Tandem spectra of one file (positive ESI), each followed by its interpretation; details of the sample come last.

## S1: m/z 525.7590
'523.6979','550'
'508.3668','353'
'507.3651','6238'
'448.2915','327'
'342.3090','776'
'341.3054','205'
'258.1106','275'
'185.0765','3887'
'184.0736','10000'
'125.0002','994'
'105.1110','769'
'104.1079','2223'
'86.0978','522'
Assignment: By mass alone: 104.1079 C5H14NO+, 86.0978 C5H12N+. Possible markers: 104.1079 (choline). Eluted at 147 s.

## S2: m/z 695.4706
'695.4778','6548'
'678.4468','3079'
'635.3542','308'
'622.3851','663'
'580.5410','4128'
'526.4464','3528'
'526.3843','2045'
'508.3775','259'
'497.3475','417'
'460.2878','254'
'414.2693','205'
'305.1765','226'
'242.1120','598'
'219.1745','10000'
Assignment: Best ion formula, uncertain: C40H63N4O6+. Eluted at 245 s.
Assigned peaks: 695.4778 = C40H63N4O6+ (precursor); 678.4468 = C40H60N3O6+ (loss of NH3); 622.3851 = C36H52N3O6+ (loss of C4H11N); 526.3843 = C28H52N3O6+ (loss of C12H11N); 219.1745 = C15H23O+

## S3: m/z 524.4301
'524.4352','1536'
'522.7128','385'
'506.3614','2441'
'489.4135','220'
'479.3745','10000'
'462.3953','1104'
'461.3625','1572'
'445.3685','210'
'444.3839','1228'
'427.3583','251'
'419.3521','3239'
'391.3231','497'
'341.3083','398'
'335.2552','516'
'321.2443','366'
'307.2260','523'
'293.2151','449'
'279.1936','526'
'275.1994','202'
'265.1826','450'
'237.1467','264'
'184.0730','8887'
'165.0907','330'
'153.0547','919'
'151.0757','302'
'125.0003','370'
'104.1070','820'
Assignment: Precursor loses C2H7N to 479.3745. By mass alone: 104.1070 C5H14NO+. Eluted at 252 s.

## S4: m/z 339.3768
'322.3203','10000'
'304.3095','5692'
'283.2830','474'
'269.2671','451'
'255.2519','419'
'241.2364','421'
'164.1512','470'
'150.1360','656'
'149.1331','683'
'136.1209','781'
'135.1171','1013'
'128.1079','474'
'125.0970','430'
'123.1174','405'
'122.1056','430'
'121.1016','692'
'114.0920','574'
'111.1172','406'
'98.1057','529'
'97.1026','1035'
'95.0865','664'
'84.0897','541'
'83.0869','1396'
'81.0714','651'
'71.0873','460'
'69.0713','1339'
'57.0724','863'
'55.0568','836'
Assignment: By mass alone: 135.1171 C10H15+, 121.1016 C9H13+, 97.1026 C7H13+, 95.0865 C7H11+, 83.0869 C6H11+, 81.0714 C6H9+, 69.0713 C5H9+. Eluted at 274 s.

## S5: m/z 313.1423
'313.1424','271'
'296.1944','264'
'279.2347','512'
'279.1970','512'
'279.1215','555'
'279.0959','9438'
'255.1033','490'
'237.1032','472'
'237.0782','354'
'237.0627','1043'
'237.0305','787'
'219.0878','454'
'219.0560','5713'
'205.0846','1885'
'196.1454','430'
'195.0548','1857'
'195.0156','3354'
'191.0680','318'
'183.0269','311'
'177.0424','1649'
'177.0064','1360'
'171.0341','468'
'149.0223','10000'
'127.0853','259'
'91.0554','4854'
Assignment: Best ion formula, uncertain: C19H21O4+. Much of the strong signal is not assigned to this ion. Eluted at 316 s.

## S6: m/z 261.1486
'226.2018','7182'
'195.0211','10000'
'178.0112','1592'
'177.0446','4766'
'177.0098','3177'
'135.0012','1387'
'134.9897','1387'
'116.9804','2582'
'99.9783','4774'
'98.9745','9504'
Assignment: The ion is C16H21O3+. This ion alone may not settle the call. Eluted at 318 s.

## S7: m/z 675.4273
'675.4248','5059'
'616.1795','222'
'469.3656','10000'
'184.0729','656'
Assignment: Best ion formula, uncertain: C40H60NaO7+. This ion alone may not settle the call. Eluted at 329 s.

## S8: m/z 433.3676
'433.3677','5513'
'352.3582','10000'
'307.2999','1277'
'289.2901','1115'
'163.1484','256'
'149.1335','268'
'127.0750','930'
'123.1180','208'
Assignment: Formula candidates: C23H49N2O5+ (89% of fragment height). Eluted at 331 s.

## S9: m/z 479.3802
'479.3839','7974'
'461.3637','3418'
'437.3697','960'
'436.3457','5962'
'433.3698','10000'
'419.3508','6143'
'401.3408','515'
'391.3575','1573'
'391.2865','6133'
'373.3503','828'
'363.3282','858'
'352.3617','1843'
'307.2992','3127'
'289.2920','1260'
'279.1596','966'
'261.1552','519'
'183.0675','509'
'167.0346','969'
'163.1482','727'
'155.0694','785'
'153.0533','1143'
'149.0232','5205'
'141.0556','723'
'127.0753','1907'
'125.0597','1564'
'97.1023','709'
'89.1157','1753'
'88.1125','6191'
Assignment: By mass alone: 97.1023 C7H13+, 88.1125 C5H14N+. Eluted at 331 s.

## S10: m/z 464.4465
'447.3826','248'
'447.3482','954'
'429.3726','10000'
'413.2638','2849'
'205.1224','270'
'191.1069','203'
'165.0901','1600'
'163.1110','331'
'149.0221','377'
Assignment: Best ion formula, uncertain: C30H58NO2+. This ion alone may not settle the call. Much of the strong signal is not assigned to this ion. Eluted at 334 s.

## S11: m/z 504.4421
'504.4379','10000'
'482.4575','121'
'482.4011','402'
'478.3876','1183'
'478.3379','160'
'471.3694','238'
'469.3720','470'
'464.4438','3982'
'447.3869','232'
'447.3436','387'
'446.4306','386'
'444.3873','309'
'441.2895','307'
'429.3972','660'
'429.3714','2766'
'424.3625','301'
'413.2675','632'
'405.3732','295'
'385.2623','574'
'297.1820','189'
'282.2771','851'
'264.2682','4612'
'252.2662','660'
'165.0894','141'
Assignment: Likely the lipid Cer 30:1;O2 (C30H59NO3, [M+Na]+). This ion alone may not settle the call. Eluted at 334 s.
Assigned peaks: 504.4379 = C30H59NNaO3+ (precursor); 446.4306 = C28H57NNaO+ (loss of C2H2O2); 429.3714 = C27H50NaO2+ (loss of C3H9NO)

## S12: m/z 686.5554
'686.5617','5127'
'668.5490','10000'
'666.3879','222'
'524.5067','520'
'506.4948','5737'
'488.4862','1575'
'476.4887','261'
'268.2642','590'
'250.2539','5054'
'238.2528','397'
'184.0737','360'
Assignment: Tentatively the lipid HexCer 33:1;O2 (C39H75NO8, [M+H]+). Eluted at 351 s.
Assigned peaks: 686.5617 = C39H76NO8+ (precursor); 668.5490 = C39H74NO7+ (loss of H2O); 524.5067 = C33H66NO3+ (loss of C6H10O5); 506.4948 = C33H64NO2+ (loss of C6H12O6); 488.4862 = C33H62NO+ (loss of C6H14O7); 268.2642 = C17H34NO+; 250.2539 = C17H32N+

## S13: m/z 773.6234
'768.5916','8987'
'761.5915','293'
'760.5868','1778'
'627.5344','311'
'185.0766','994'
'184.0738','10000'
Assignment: Best ion formula, uncertain: C43H86N2O7P+. Eluted at 406 s.

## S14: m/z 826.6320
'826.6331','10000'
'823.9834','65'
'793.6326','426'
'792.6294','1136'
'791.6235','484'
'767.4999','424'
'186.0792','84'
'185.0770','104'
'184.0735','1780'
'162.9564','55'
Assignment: Best ion formula, uncertain: C47H89NO8P+. Eluted at 447 s.
Assigned peaks: 826.6331 = C47H89NO8P+ (precursor); 184.0735 = C5H15NO4P+

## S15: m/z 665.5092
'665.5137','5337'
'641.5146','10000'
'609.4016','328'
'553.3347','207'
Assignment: Best ion formula, uncertain: C41H70NaO5+. Eluted at 463 s.

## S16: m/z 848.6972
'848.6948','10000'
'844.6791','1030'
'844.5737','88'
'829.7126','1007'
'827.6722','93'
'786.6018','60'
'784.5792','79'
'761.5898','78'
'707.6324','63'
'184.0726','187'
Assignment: Best ion formula, uncertain: C49H95NNaO8+. This ion alone may not settle the call. Eluted at 519 s.

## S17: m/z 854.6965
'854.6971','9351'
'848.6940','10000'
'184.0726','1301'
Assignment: Best ion formula, uncertain: C50H95NO7P+. What was isolated is the M+2 isotope of that ion. Eluted at 519 s.

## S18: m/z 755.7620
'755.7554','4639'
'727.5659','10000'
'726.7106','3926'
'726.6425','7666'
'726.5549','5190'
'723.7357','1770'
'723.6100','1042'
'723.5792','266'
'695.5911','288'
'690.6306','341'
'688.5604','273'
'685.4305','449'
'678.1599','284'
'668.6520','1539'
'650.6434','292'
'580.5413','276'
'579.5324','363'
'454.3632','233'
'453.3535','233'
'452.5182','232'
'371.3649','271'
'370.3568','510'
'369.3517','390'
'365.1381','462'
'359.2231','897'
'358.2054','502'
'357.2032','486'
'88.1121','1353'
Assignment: Precursor loses CH4O to 723.7357. By mass alone: 88.1121 C5H14N+. Eluted at 526 s.

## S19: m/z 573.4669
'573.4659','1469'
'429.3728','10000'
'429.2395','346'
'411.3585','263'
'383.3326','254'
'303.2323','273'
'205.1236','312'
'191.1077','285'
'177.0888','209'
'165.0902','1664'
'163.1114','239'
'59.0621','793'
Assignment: Formula candidates: C35H61N2O4+ (85% of fragment height). Eluted at 527 s.

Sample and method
Sample origin: Mus musculus
Time: 10 months
Material: plasma
Treatment: maternal Mediterranean high-fat diet, no BPA
Project: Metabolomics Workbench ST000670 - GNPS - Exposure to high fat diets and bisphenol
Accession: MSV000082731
